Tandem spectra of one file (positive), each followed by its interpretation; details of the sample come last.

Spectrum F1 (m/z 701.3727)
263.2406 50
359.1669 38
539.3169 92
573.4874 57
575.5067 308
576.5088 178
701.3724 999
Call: Ion formula probably C33H58NaO14+. A better scan would help confirm this. Retention time: 399 s.

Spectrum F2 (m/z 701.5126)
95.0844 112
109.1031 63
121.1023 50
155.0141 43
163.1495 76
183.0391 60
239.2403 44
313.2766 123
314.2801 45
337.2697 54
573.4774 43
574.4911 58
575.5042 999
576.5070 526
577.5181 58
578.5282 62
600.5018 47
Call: Ion formula probably C39H74O8P+. This ion alone may not settle the call. Retention time: 432 s.
Peak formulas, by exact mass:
  577.5181 C37H69O4+
  575.5042 C37H67O4+

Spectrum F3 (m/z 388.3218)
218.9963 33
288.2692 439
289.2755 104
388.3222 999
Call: Ion C25H42NO2+, likely [M+H]+ of C25H41NO2; structure open. Retention time: 436 s.
Peak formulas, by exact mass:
  388.3222 precursor
  288.2692 C20H34N+

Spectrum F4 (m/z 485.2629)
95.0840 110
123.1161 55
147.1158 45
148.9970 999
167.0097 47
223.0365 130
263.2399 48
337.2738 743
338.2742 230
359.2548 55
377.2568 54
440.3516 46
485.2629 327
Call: Tentatively CCCCCC=CCC=CCCCCCCCC(=O)OCC(O)COP(=O)(O)OCC or a related isomer (C23H43O7P, [M+Na]+). Retention time: 448 s.
Possible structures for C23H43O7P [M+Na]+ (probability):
  CCCCCC=CCC=CCCCCCCCC(=O)OCC(O)COP(=O)(O)OCC 0.35
  CCCCCC=CCC=CCCCCCCCC(=O)OCC(O)COP(=O)(OC)OC (in silico) 0.07
  something else 0.58
Peak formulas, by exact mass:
  485.2629 precursor
  359.2548 C21H36NaO3+
  337.2738 C21H37O3+
  148.9970 C2H7NaO4P+
  147.1158 C11H15+
  123.1161 C9H15+

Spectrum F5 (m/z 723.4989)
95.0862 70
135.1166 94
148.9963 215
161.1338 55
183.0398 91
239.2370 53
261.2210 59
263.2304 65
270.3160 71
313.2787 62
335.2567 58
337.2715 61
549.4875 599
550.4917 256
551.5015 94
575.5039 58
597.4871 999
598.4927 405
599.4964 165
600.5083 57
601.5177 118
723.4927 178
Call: Ion formula probably C39H73NaO8P+. Retention time: 472 s.
Possible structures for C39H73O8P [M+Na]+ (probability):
  1-palmitoyl-2-linoleoyl-glycero-3-phosphoethanol, CCCCCC=CCC=CCCCCCCCC(=O)OC(COC(=O)CCCCCCCCCCCCCCC)COP(=O)(O)OCC 0.29
  CCCCCC=CCC=CCCCCCCCC(=O)OCC(COP(=O)(O)OCC)OC(=O)CCCCCCCCCCCCCCC 0.10
  CCCCCC=CCC=CCCCCCCCC(=O)OC(COC(=O)C(C)CCCCCCCCCCCCC)COP(=O)(O)OCC 0.08
  something else 0.53
Peak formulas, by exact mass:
  723.4927 precursor
  601.5177 C37H70NaO4+
  575.5039 C37H67O4+
  337.2715 C19H38NaO3+
  261.2210 C18H29O+
  239.2370 C16H31O+
  135.1166 C10H15+
  95.0862 C7H11+

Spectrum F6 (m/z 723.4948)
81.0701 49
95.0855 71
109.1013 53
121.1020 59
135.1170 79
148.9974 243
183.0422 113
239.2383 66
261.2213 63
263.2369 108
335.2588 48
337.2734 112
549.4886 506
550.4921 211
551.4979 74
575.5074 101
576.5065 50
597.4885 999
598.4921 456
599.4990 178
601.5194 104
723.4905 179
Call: Ion formula probably C39H73NaO8P+. Retention time: 501 s.
Possible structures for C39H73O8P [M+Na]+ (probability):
  1-palmitoyl-2-linoleoyl-glycero-3-phosphoethanol, CCCCCC=CCC=CCCCCCCCC(=O)OC(COC(=O)CCCCCCCCCCCCCCC)COP(=O)(O)OCC 0.29
  CCCCCC=CCC=CCCCCCCCC(=O)OCC(COP(=O)(O)OCC)OC(=O)CCCCCCCCCCCCCCC 0.10
  CCCCCC=CCC=CCCCCCCCC(=O)OC(COC(=O)C(C)CCCCCCCCCCCCC)COP(=O)(O)OCC 0.08
  something else 0.53
Peak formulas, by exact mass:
  723.4905 precursor
  601.5194 C37H70NaO4+
  599.4990 C37H68NaO4+
  549.4886 C35H65O4+
  337.2734 C21H37O3+
  335.2588 C21H35O3+
  263.2369 C18H31O+
  261.2213 C18H29O+
  148.9974 C2H7NaO4P+
  135.1170 C10H15+
  121.1020 C9H13+
  109.1013 C8H13+
  95.0855 C7H11+
  81.0701 C6H9+

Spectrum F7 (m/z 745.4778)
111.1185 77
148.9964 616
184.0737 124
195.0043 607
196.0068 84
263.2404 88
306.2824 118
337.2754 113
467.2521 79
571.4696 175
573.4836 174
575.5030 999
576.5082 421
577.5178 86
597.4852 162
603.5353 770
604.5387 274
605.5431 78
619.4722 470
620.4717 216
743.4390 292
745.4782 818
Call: Ion C41H71NaO8P+, likely [M+Na]+ of C41H71O8P; structure open. Retention time: 507 s.
Possible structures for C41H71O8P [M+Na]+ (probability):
  CCC=CCC=CCC=CCCCCCCCC(=O)OC(COC(=O)CCCCCCCC=CCC=CCCCCC)COP(=O)(O)OCC 0.30
  CCC=CCC=CCC=CCC=CCCCCCCC(=O)OC(COC(=O)CCCCCCCC=CCCCCCC)COP(=O)(O)OCC 0.04
  something else 0.66
Peak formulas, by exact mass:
  745.4782 precursor
  603.5353 C39H71O4+
  573.4836 C35H66NaO4+
  467.2521 C23H41NaO6P+
  184.0737 C9H12O4+•
  148.9964 C2H7NaO4P+

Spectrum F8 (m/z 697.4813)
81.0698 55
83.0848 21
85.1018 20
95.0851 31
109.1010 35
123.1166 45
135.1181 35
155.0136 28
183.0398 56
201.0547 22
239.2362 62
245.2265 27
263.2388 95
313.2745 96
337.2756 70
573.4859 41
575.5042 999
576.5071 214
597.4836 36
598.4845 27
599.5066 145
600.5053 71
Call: Ion C39H70O8P+, likely [M+H]+ of C39H69O8P; structure open. Class: Glycerophospholipids. A better scan would help confirm this. Retention time: 525 s.
Peak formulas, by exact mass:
  575.5042 C37H67O4+
  573.4859 C37H65O4+
  313.2745 C19H37O3+
  239.2362 C16H31O+
  123.1166 C9H15+
  81.0698 C6H9+

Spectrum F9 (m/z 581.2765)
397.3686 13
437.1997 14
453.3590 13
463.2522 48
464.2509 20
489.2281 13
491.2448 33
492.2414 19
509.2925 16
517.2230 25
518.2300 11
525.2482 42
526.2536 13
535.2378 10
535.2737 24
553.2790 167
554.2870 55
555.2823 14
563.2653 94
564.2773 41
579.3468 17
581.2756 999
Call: Ion C34H37N4O5+, likely [M+H]+ of C34H36N4O5; structure open. Retention time: 538 s.
Possible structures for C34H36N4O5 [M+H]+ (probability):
  C=CC1=C(C)c2cc3nc(c4c5[nH]c(cc6[nH]c(cc1n2)C(C)C6CC)c(C)c5C(=O)OC4=O)C(CCC(=O)OC)C3C 0.04
  CCC1=C(C=O)c2cc3[nH]c(c(C)c4nc(c5c6[nH]c(cc1n2)c(C)c6C(O)=C5)C(CCC(=O)O)C4C)c(C)c3C(C)O 0.04
  C=Cc1c2[nH]c(c1C)C=C1NC(=C3CC(=O)OC(=O)c4c3[nH]c(c4C)C=c3[nH]c(c(C)c3CC)=C2)C(CCC(=O)O)C1C 0.04
  something else 0.88
Peak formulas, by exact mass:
  581.2756 precursor
  563.2653 C34H35N4O4+ (loss of H2O)
  553.2790 C33H37N4O4+ (loss of CO)
  525.2482 C31H33N4O4+ (loss of C3H4O)
  517.2230 C32H29N4O3+ (loss of C2H8O2)
  509.2925 C32H37N4O2+ (loss of C2O3)
  492.2414 C32H32N2O3+•
  491.2448 C31H31N4O2+ (loss of C3H6O3)
  489.2281 C31H29N4O2+ (loss of C3H8O3)
  463.2522 C32H33NO2+•
  437.1997 C32H25N2+

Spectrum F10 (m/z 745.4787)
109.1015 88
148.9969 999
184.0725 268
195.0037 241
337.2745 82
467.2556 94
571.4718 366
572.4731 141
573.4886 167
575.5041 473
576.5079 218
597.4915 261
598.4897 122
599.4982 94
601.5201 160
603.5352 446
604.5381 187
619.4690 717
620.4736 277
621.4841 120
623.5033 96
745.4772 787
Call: Ion C41H71NaO8P+, likely [M+Na]+ of C41H71O8P; structure open. Class: Glycerophospholipids. A better scan would help confirm this. Retention time: 567 s.
Possible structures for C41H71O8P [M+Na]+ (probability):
  CCC=CCC=CCC=CCCCCCCCC(=O)OC(COC(=O)CCCCCCCC=CCC=CCCCCC)COP(=O)(O)OCC 0.30
  something else 0.70
Peak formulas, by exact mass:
  745.4772 precursor
  623.5033 C39H68NaO4+
  621.4841 C39H66NaO4+
  603.5352 C39H71O4+
  601.5201 C39H69O4+
  599.4982 C37H68NaO4+
  575.5041 C37H67O4+
  573.4886 C37H65O4+
  467.2556 C25H40O6P+
  337.2745 C21H37O3+
  195.0037 C3H9NaO6P+
  184.0725 C9H12O4+•
  148.9969 C2H7NaO4P+
  109.1015 C8H13+

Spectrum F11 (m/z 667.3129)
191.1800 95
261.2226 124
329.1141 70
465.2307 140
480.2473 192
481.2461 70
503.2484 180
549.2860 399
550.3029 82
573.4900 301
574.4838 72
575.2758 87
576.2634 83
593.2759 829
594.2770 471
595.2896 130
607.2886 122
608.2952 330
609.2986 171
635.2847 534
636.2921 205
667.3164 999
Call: Ion C38H43N4O7+, likely [M+H]+ of C38H42N4O7; structure open. Retention time: 595 s.
Possible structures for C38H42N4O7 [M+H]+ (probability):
  COC(=O)CCC1=C(C)c2cc3[nH]c(cc4nc(cc5[nH]c(cc1n2)c(C)c5CCC(=O)OC)C(CCC(=O)OC)=C4C)c(C)c3C(C)=O 0.22
  C=Cc1c2[nH]c(c1C)C=C1N=C(C(=C(O)C(=O)OC)C3=NC(=CC4=NC(=C2)C(C)=C4CC)C(C)=C3C(=O)OC)C(CCC(=O)OCC)C1C 0.05
  CCC1=C(C)C2=NC1=CC1=C(C)C3=C(O)C(C)(C(=O)OC)C(=C4NC(=CC5=NC(=C2)C(CC(=O)OC)=C5C)C(C)C4CCC(=O)OC)C3=N1 0.04
  something else 0.69
Peak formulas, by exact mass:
  667.3164 precursor
  636.2921 C37H40N4O6+•
  635.2847 C37H39N4O6+ (loss of CH4O)
  609.2986 C37H41N2O6+ (loss of CH2N2O)
  607.2886 C36H39N4O5+ (loss of C2H4O2)
  595.2896 C35H39N4O5+ (loss of C3H4O2)
  593.2759 C35H37N4O5+ (loss of C3H6O2)
  576.2634 C36H36N2O5+•
  575.2758 C33H39N2O7+ (loss of C5H4N2)
  480.2473 C27H34N3O5+
  329.1141 C17H17N2O5+
  191.1800 C14H23+

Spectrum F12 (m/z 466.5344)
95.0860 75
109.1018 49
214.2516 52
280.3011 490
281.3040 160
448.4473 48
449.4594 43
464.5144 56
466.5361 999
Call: Fragments with one fitting formula: 109.1018 C8H13+, 95.0860 C7H11+. No confident formula. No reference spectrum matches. Retention time: 646 s.

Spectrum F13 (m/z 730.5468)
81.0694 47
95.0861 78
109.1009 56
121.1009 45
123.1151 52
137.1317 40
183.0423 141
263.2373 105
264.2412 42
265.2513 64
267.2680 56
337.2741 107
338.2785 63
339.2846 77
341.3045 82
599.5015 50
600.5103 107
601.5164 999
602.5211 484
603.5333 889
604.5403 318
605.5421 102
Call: Fragments with one fitting formula: 109.1009 C8H13+, 95.0861 C7H11+. No confident formula. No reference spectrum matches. Retention time: 648 s.

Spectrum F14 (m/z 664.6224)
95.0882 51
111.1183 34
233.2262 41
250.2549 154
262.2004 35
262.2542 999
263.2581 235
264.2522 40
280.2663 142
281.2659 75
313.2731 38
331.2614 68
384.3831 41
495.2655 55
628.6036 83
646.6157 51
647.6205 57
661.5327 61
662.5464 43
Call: Ion formula probably C42H82NO4+. Retention time: 669 s.

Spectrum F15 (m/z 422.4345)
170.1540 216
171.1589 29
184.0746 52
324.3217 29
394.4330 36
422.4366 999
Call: Fragments with one fitting formula: 170.1540 C10H20NO+. Tentative formulas, best first: C28H56NO+ 0.12. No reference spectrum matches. Retention time: 682 s.

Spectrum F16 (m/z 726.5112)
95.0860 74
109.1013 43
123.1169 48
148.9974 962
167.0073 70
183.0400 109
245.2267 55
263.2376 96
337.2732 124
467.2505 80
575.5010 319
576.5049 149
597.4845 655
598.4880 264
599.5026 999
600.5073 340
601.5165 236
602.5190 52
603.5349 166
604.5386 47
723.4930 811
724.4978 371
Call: Ion formula probably C41H74O8P+. The selected precursor is its M+1 isotope peak. Retention time: 690 s.

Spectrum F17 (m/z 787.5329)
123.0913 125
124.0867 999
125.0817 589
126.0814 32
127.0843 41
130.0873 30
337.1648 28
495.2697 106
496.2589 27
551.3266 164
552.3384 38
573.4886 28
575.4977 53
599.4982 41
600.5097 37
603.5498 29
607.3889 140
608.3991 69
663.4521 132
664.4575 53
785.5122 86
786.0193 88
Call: Fragments with one fitting formula: 125.0817 C5H9N4+, 124.0867 C6H10N3+, 123.0913 C7H11N2+. No confident formula. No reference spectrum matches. Retention time: 713 s.

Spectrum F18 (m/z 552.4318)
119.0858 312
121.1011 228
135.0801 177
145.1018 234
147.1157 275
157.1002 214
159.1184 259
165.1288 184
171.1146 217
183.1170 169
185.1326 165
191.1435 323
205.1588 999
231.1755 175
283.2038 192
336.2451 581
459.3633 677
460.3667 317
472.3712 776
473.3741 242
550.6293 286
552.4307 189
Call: Fragments with one fitting formula: 145.1018 C11H13+, 121.1011 C9H13+, 119.0858 C9H11+. No confident formula. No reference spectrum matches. Retention time: 731 s.

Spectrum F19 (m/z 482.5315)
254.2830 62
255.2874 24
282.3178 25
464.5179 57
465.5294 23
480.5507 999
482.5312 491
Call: Reads as inorganic or metal-containing ion. Retention time: 749 s.

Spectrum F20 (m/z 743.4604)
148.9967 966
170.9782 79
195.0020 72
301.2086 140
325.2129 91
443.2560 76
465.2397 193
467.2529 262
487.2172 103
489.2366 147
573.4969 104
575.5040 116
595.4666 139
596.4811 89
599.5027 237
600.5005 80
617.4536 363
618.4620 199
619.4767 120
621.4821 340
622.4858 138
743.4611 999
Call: Ion C41H69NaO8P+, likely [M+Na]+ of C41H69O8P; structure open. Class: Glycerophospholipids. Retention time: 757 s.
Possible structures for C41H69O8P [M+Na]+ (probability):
  CCC=CCC=CCC=CCCCCCCCC(=O)OCC(COP(=O)(O)OCC)OC(=O)CCCCCCCC=CCC=CCC=CCC 0.52
  CCC=CCC=CCC=CCCCCCCCCCC(=O)OC(COC(=O)CCCCCC=CCC=CCC=CCC)COP(=O)(O)OCC 0.11
  something else 0.37
Peak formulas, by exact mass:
  743.4611 precursor
  621.4821 C39H66NaO4+
  575.5040 C37H67O4+
  489.2366 C25H39NaO6P+
  467.2529 C23H41NaO6P+
  443.2560 C23H40O6P+
  195.0020 C3H9NaO6P+
  148.9967 C2H7NaO4P+

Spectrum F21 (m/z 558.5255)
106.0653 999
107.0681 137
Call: Ion formula probably C37H68NO2+. Retention time: 768 s.
Peak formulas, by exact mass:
  106.0653 C7H8N+

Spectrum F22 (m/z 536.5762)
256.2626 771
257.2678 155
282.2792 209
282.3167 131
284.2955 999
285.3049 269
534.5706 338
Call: Ion formula probably C36H74NO+. Retention time: 777 s.
Possible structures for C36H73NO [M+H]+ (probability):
  N-octadecyloctadecanamide, CCCCCCCCCCCCCCCCCCNC(=O)CCCCCCCCCCCCCCCCC 0.13
  CCCCCCCCCCCCCCCCCCCCNC(=O)CCCCCCCCCCCCCCC (in silico) 0.13
  something else 0.74
Peak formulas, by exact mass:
  284.2955 C18H38NO+
  282.3167 C19H40N+
  282.2792 C18H36NO+
  256.2626 C16H34NO+

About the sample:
Source given for the study: food metagenome
MS platform: maXis
Study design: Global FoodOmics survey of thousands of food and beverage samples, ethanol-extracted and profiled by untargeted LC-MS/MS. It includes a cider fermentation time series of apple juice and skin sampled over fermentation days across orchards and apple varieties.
Material: food
Method: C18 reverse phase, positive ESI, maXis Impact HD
Extract: ethanol-water
Title: GFOP - Food - Plate1-26;28
MassIVE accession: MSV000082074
